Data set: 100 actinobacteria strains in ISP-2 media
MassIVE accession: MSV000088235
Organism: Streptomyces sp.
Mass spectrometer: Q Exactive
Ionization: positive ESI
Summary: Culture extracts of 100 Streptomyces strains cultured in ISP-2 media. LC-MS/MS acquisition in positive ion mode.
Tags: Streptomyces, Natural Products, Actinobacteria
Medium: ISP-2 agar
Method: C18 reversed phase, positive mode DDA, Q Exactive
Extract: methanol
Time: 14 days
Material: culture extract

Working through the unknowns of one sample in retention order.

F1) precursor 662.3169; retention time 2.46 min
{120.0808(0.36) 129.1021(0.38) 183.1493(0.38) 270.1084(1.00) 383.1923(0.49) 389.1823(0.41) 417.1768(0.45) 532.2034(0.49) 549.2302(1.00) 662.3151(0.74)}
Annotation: C30H44N7O10+; most likely C30H43N7O10 as [M+H]+. No structure assigned.
Peak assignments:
120.0808 = C8H10N+
183.1493 = C10H19N2O+
532.2034 = C24H30N5O9+
549.2302 = C24H33N6O9+
662.3151 = C30H44N7O10+ (precursor)

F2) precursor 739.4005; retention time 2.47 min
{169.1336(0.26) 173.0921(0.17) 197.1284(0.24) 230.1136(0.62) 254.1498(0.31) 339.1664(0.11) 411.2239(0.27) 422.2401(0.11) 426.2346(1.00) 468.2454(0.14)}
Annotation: Fragments with one fitting formula: 173.0921 C7H13N2O3+. Formula: undetermined. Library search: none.

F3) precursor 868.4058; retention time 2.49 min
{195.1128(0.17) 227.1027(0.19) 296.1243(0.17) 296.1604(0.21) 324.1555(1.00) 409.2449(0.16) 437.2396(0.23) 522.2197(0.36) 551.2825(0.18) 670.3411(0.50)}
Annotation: Tentative composition C37H58N9O15+. This scan alone may not settle the call.
Peak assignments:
195.1128 = C10H15N2O2+
227.1027 = C10H15N2O4+

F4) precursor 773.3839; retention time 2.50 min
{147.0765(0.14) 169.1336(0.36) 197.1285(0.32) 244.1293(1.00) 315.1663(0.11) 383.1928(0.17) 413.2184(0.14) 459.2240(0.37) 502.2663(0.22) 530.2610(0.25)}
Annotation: Fragments with one fitting formula: 147.0765 C5H11N2O3+. Formula: undetermined. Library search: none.

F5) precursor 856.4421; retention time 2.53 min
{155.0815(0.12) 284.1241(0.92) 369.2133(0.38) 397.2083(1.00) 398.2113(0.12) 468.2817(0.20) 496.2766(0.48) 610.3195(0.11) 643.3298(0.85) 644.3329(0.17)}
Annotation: C37H62N9O14+; most likely C37H61N9O14 as [M+H]+. No structure assigned. Likely class: Carboxylic acids and derivatives.
Peak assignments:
155.0815 = C7H11N2O2+
Structure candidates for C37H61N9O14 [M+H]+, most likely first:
CCC(C)C(NC(=O)C(CCC(=O)O)NC(=O)CNC(=O)C1CCCN1C(=O)C(NC(=O)C(N)CC(N)=O)C(C)C)C(=O)NC(C(=O)NC(CCC(=O)O)C(=O)O)C(C)C (in silico) (0.07)
CC(C)CC(NC(=O)C(CCC(=O)O)NC(=O)CNC(=O)C1CCCN1C(=O)C(NC(=O)C(N)CC(N)=O)C(C)C)C(=O)NC(C(=O)NC(CCC(=O)O)C(=O)O)C(C)C (in silico) (0.04)
none of these (0.89)

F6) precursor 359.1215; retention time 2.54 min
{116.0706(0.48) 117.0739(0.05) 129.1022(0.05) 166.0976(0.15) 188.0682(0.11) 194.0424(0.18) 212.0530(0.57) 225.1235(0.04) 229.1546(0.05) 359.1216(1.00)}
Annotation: Fragments with one fitting formula: 116.0706 C5H10NO2+. Formula: undetermined. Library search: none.

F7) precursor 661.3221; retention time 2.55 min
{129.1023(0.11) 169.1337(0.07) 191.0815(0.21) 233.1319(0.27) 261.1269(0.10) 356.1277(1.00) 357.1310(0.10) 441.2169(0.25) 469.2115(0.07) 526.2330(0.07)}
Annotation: Fragments with one fitting formula: 169.1337 C9H17N2O+. Formula: undetermined. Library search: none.

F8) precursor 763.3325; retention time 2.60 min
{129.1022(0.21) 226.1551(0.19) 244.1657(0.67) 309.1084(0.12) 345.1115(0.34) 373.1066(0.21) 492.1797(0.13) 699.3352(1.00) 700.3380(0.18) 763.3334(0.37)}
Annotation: Tentative composition C35H51N6O11S+.
Peak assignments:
226.1551 = C11H20N3O2+
244.1657 = C11H22N3O3+
492.1797 = C23H30N3O7S+
763.3334 = C35H51N6O11S+ (precursor)

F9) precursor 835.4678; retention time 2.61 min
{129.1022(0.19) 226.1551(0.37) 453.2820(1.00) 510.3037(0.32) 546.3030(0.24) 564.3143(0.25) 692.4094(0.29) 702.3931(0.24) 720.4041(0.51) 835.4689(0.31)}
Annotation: Tentative composition C38H63N10O11+.
Peak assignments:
226.1551 = C11H20N3O2+
835.4689 = C38H63N10O11+ (precursor)

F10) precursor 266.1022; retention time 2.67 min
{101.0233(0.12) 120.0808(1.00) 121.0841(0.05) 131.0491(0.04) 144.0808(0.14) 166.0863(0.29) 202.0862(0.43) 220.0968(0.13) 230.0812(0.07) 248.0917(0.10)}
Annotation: Likely N-succinyl-phenylalanine, O=C(O)CCC(=O)NC(Cc1ccccc1)C(=O)O (C13H15NO5, [M+H]+).
Peak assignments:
101.0233 = C4H5O3+
120.0808 = C8H10N+ phenylalanine immonium
144.0808 = C10H10N+
166.0863 = C9H12NO2+
202.0862 = C12H12NO2+ (loss of CH2O2 + H2O)
220.0968 = C12H14NO3+ (loss of CH2O2)
230.0812 = C13H12NO3+ (loss of 2 H2O)
248.0917 = C13H14NO4+ (loss of H2O)
Structure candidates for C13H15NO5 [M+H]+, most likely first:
N-succinyl-phenylalanine, O=C(O)CCC(=O)NC(Cc1ccccc1)C(=O)O (0.74)
none of these (0.26)

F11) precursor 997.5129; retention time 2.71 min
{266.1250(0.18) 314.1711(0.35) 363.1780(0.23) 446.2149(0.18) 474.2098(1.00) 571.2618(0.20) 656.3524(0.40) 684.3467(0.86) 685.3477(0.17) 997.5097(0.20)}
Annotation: C46H69N12O13+; most likely C46H68N12O13 as [M+H]+. No structure assigned.
Peak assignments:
266.1250 = C11H16N5O3+
997.5097 = C46H69N12O13+ (precursor)
Structure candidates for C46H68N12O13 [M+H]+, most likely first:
CC(C)CC(NC(=O)C1CCCN1C(=O)C(CCC(N)=O)NC(=O)C(Cc1cnc[nH]1)NC(=O)C1CCCN1C(=O)C1CCC(=O)N1)C(=O)N1CCCC1C(=O)N1CCCC1C(=O)NC(C(=O)O)C(C)O (in silico) (0.08)
CCC(C)C(NC(=O)C1CCCN1C(=O)C(CCC(N)=O)NC(=O)C(Cc1cnc[nH]1)NC(=O)C1CCCN1C(=O)C1CCC(=O)N1)C(=O)N1CCCC1C(=O)N1CCCC1C(=O)NC(C(=O)O)C(C)O (in silico) (0.03)
none of these (0.89)

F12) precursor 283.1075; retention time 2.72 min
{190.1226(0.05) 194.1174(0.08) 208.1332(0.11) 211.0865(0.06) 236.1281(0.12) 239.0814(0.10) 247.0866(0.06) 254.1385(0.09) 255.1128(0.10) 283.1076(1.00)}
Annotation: C16H15N2O3+; most likely C16H14N2O3 as [M+H]+. No structure assigned.

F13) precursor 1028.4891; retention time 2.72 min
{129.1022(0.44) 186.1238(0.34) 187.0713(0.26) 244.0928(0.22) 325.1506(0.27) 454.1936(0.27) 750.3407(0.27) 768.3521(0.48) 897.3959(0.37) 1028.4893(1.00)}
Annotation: Formula: undetermined. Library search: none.

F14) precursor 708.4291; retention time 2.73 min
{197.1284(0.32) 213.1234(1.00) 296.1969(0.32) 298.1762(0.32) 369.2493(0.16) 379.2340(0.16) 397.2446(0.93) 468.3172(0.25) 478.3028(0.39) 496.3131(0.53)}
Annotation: Likely CC(C)C(NC(=O)C(NC(=O)C1CCCN1C(=O)C(N)C(C)O)C(C)C)C(=O)NC(C(=O)N1CCCC1C(=O)N1CCCC1C(=O)O)C(C)C or a close isomer (C34H57N7O9, [M+H]+). Likely class: Polypeptides.
Peak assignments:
197.1284 = C10H17N2O2+
213.1234 = C10H17N2O3+
296.1969 = C15H26N3O3+
496.3131 = C24H42N5O6+
Structure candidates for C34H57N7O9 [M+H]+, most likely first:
CC(C)C(NC(=O)C(NC(=O)C1CCCN1C(=O)C(N)C(C)O)C(C)C)C(=O)NC(C(=O)N1CCCC1C(=O)N1CCCC1C(=O)O)C(C)C (0.79)
none of these (0.21)

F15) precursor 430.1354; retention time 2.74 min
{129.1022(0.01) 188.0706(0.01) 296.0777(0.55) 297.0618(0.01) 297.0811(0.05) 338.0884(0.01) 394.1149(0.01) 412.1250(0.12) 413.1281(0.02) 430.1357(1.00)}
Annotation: The ion is C19H20N5O7+. Likely class: Pteridines and derivatives.
Peak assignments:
412.1250 = C19H18N5O6+ (loss of H2O)
430.1357 = C19H20N5O7+ (precursor)

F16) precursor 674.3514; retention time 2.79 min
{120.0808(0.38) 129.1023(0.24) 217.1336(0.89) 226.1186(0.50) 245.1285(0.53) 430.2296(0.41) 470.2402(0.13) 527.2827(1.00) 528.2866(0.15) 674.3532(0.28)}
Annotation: Likely CC(C)C(NC(=O)C(CO)NC(=O)C(CCC(N)=O)NC(=O)C1CCCN1C(=O)C1CCCN1C(=O)C(N)Cc1ccccc1)C(=O)O or a close isomer (C32H47N7O9, [M+H]+). Likely class: Polypeptides.
Peak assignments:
120.0808 = C8H10N+
217.1336 = C13H17N2O+
226.1186 = C10H16N3O3+
245.1285 = C14H17N2O2+
430.2296 = C18H32N5O7+
527.2827 = C23H39N6O8+
674.3532 = C32H48N7O9+ (precursor)
Structure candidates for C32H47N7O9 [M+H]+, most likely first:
CC(C)C(NC(=O)C(CO)NC(=O)C(CCC(N)=O)NC(=O)C1CCCN1C(=O)C1CCCN1C(=O)C(N)Cc1ccccc1)C(=O)O (0.73)
none of these (0.27)

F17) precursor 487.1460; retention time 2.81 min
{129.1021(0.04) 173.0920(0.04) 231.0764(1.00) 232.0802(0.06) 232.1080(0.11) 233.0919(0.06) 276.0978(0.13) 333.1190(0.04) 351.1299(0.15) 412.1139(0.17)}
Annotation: Mass differences fit C2H5NO2 to 412.1139. Ranked ion formulas (unconfirmed): C22H23N4O9+ 0.09. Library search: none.

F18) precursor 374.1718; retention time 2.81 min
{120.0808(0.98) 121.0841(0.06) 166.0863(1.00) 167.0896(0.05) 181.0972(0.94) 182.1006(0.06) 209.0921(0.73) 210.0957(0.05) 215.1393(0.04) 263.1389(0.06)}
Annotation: C19H24N3O5+; most likely C19H23N3O5 as [M+H]+. No structure assigned.
Peak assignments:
120.0808 = C8H10N+
166.0863 = C9H12NO2+
181.0972 = C9H13N2O2+
209.0921 = C10H13N2O3+
215.1393 = C10H19N2O3+
263.1389 = C14H19N2O3+
Structure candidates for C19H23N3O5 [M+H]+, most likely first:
O=C1CCC(C(=O)N2CCCC2C(=O)NC(Cc2ccccc2)C(=O)O)N1 (in silico) (0.12)
O=C1CCC(C(=O)NC(Cc2ccccc2)C(=O)N2CCCC2C(=O)O)N1 (0.05)
none of these (0.83)

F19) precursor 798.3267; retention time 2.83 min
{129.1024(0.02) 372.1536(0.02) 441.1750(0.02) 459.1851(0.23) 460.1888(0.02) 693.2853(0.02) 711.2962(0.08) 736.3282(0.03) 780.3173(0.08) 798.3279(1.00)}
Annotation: C35H49N7NaO13+; most likely C35H49N7O13 as [M+Na]+. No structure assigned. Likely class: Polypeptides. Another ion of the same compound would help confirm this.
Peak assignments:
736.3282 = C34H47N7NaO10+ (loss of CH2O3)
780.3173 = C35H47N7NaO12+ (loss of H2O)
798.3279 = C35H49N7NaO13+ (precursor)

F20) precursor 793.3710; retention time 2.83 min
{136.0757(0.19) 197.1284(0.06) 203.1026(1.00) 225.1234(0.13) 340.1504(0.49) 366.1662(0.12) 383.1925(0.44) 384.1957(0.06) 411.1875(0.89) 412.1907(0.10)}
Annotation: C35H53N8O13+; most likely C35H49N7O13 as [M+NH4]+. No structure assigned.
Peak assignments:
136.0757 = C8H10NO+
197.1284 = C10H17N2O2+
203.1026 = C8H15N2O4+
225.1234 = C11H17N2O3+

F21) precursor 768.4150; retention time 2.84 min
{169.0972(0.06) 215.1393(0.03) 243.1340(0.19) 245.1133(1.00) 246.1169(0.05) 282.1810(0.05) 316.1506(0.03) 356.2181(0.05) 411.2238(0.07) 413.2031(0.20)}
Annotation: Tentative composition C35H58N7O12+.
Peak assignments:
169.0972 = C8H13N2O2+
282.1810 = C14H24N3O3+

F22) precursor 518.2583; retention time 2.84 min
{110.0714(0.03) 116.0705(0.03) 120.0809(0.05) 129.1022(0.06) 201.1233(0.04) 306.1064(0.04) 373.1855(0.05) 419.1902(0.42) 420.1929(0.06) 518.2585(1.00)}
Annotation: C23H37N5NaO7+; most likely C23H37N5O7 as [M+Na]+. No structure assigned.
Peak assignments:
110.0714 = C5H8N3+
116.0705 = C5H10NO2+
120.0809 = C8H10N+
201.1233 = C9H17N2O3+
306.1064 = C12H17N3NaO5+
518.2585 = C23H37N5NaO7+ (precursor)
Structure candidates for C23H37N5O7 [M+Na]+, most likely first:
CC(C)CC(NC(=O)C1CCCN1C(=O)CNC(=O)C1CCC(=O)N1)C(=O)NC(C(=O)O)C(C)C (in silico) (0.06)
CCC(C)C(NC(=O)C1CCCN1C(=O)CNC(=O)C1CCC(=O)N1)C(=O)NC(C(=O)O)C(C)C (in silico) (0.06)
none of these (0.88)

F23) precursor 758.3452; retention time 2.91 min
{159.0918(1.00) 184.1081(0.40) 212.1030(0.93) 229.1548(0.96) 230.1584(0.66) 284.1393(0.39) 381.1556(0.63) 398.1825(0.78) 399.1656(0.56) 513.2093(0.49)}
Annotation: C34H48N9O11+; most likely C34H47N9O11 as [M+H]+. No structure assigned. Likely class: Polypeptides.
Peak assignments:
159.0918 = C10H11N2+
184.1081 = C8H14N3O2+
212.1030 = C9H14N3O3+
229.1548 = C11H21N2O3+
284.1393 = C16H18N3O2+
Structure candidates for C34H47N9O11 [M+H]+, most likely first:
CC(C)C(NC(=O)C(CCC(N)=O)NC(=O)C(CC(=O)O)NC(=O)C(Cc1c[nH]c2ccccc12)NC(=O)C1CCCN1C(=O)C(N)CC(N)=O)C(=O)O (in silico) (0.10)
none of these (0.90)

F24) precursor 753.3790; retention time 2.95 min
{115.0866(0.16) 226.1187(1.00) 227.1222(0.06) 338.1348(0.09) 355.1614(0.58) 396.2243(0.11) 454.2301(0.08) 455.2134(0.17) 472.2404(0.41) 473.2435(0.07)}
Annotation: C33H53N8O12+; most likely C33H52N8O12 as [M+H]+. No structure assigned.
Peak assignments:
115.0866 = C5H11N2O+
226.1187 = C10H16N3O3+

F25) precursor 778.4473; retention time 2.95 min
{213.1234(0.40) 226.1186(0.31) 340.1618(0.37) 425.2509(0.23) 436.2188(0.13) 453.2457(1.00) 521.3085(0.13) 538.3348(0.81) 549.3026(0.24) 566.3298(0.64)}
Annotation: [M+H]+ of C36H59N9O10; a weak lead is CCC(C)C(NC(=O)C(CC(N)=O)NC(=O)C(CCC(N)=O)NC(=O)C1CCCN1C(=O)C(N)CC(C)C)C(=O)N1CCCC1C(=O)N1CCCC1C(=O)O or something close to it. Likely class: Polypeptides.
Peak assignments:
213.1234 = C10H17N2O3+
226.1186 = C10H16N3O3+
549.3026 = C26H41N6O7+
Structure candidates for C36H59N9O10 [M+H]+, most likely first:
CCC(C)C(NC(=O)C(CC(N)=O)NC(=O)C(CCC(N)=O)NC(=O)C1CCCN1C(=O)C(N)CC(C)C)C(=O)N1CCCC1C(=O)N1CCCC1C(=O)O (0.24)
none of these (0.76)

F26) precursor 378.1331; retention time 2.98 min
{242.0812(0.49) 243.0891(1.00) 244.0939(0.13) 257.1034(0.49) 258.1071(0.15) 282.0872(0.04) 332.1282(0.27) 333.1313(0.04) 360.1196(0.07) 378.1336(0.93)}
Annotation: Tentative composition C22H20NO5+.
Peak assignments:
242.0812 = C14H12NO3+
243.0891 = C14H13NO3+•
257.1034 = C15H15NO3+•
332.1282 = C21H18NO3+ (loss of CH2O2)
378.1336 = C22H20NO5+ (precursor)
Structure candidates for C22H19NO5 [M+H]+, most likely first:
CN1CC(=Cc2ccc(C(=O)O)cc2)C(=O)C(=Cc2ccc(C(=O)O)cc2)C1 (0.12)
COc1cc(C=Nc2cccc(O)c2)ccc1OCc1ccc(C(=O)O)cc1 (0.04)
none of these (0.84)

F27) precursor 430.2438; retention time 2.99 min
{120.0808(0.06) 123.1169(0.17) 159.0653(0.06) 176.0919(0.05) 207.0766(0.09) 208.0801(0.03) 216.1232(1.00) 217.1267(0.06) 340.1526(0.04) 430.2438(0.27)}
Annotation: Likely COC(=O)CCC(=O)OCCN1C(C)(C)CC(OC(=O)CCC(=O)OC)CC1(C)C (C21H35NO8, [M+H]+).
Peak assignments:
120.0808 = C8H10N+
123.1169 = C9H15+
159.0653 = C7H11O4+
176.0919 = C7H14NO4+
216.1232 = C10H18NO4+
430.2438 = C21H36NO8+ (precursor)
Structure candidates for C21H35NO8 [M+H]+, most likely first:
COC(=O)CCC(=O)OCCN1C(C)(C)CC(OC(=O)CCC(=O)OC)CC1(C)C (0.74)
none of these (0.26)

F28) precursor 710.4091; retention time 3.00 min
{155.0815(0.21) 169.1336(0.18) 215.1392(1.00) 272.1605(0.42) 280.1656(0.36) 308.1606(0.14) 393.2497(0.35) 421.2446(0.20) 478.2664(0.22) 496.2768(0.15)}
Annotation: [M+H]+ of C33H55N7O10; a weak lead is CC(C)CC(NC(=O)C(NC(=O)C1CCCN1C(=O)C(N)CCC(=O)O)C(C)C)C(=O)NCC(=O)N1CCCC1C(=O)NC(C(=O)O)C(C)C or something close to it. Likely class: Polypeptides.
Peak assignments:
155.0815 = C7H11N2O2+
169.1336 = C9H17N2O+
215.1392 = C10H19N2O3+
280.1656 = C14H22N3O3+
496.2768 = C23H38N5O7+
Structure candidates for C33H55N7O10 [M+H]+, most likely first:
CC(C)CC(NC(=O)C(NC(=O)C1CCCN1C(=O)C(N)CCC(=O)O)C(C)C)C(=O)NCC(=O)N1CCCC1C(=O)NC(C(=O)O)C(C)C (0.65)
none of these (0.35)

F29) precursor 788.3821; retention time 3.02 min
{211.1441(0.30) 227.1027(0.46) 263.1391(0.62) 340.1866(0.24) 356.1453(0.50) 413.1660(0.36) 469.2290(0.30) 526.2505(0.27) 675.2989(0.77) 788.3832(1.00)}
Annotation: C37H54N7O12+; most likely C37H53N7O12 as [M+H]+. No structure assigned.
Peak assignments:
211.1441 = C11H19N2O2+
227.1027 = C10H15N2O4+
263.1391 = C14H19N2O3+
526.2505 = C23H36N5O9+
788.3832 = C37H54N7O12+ (precursor)
Structure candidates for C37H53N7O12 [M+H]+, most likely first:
CCC(C)C(N)C(=O)N1CCCC1C(=O)NC(CCC(=O)O)C(=O)NC(CCC(=O)O)C(=O)NCC(=O)N1CCCC1C(=O)NC(Cc1ccccc1)C(=O)O (in silico) (0.13)
none of these (0.87)

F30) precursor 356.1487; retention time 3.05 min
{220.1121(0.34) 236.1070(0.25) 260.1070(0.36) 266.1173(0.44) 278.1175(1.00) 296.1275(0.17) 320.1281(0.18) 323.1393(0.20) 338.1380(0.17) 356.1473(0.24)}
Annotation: C20H22NO5+; most likely C20H21NO5 as [M+H]+. No structure assigned.
Peak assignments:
220.1121 = C16H14N+
236.1070 = C16H14NO+
260.1070 = C18H14NO+ (loss of C2H8O4)
266.1173 = C17H16NO2+ (loss of C3H6O3)
278.1175 = C18H16NO2+ (loss of C2H6O3)
296.1275 = C18H18NO3+ (loss of C2H4O2)
320.1281 = C20H18NO3+ (loss of 2 H2O)
338.1380 = C20H20NO4+ (loss of H2O)
356.1473 = C20H22NO5+ (precursor)
